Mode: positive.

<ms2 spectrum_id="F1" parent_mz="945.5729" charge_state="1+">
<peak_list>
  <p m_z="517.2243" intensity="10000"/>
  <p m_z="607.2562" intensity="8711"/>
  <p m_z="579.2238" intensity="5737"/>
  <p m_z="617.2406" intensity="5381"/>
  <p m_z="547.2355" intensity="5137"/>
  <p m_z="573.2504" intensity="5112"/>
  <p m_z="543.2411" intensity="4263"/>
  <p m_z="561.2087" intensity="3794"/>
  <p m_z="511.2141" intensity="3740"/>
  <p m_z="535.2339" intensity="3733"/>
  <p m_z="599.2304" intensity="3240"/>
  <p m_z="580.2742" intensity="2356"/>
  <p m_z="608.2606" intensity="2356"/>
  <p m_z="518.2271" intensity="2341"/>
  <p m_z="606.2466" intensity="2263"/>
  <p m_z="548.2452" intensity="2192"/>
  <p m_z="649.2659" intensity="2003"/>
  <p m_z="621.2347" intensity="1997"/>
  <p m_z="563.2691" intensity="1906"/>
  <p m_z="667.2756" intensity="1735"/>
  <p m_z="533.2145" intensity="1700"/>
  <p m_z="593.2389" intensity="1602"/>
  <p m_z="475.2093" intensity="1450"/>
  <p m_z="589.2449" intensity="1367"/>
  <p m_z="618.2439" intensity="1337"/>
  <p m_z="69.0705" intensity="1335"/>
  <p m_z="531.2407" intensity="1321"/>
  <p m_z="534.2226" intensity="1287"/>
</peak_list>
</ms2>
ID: Low-mass fragments fit 69.0705 C5H9+. It comes off at 8.5 min.

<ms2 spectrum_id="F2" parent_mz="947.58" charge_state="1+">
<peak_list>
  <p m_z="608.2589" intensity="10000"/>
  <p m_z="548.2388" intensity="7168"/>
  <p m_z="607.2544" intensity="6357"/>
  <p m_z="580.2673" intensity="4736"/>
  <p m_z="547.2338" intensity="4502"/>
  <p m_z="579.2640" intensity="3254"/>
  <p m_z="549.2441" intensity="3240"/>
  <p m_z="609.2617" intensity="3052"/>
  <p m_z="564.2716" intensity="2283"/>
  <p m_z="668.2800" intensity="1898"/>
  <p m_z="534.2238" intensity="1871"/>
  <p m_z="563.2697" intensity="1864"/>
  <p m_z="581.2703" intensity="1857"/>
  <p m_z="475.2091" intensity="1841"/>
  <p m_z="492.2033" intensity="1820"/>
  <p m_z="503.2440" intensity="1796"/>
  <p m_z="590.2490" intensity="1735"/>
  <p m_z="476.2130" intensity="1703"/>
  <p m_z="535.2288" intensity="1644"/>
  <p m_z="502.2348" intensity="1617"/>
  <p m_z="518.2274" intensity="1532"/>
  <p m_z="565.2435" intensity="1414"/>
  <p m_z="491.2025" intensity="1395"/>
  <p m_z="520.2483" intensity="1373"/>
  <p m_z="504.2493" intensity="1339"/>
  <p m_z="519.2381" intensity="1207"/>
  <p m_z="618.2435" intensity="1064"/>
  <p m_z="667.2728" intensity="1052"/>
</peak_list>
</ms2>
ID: Tentative composition C57H77N4O8+. What was isolated is the M+2 isotope of that ion. (p = 0.73). It comes off at 8.6 min.

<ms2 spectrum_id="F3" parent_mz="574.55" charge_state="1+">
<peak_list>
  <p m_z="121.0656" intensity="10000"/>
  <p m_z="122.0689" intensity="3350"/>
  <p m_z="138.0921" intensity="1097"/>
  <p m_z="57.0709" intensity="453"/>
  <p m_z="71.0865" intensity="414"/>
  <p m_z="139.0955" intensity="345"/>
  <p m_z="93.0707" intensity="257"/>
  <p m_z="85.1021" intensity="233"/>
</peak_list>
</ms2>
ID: Low-mass fragments fit 138.0921 C8H12NO+, 121.0656 C8H9O+. It comes off at 8.7 min.

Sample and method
Organism: Euphorbiaceae
Mass spectrometer: Q-Exactive Plus
Preparation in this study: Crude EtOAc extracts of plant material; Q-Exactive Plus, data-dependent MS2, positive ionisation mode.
Material: plant crude extract
Method: Q-Exactive Plus, ddMS2, positive mode
Setting: New Caledonia
Extract: ethyl acetate
Project: New Caledonian Euphorbiaceae part1
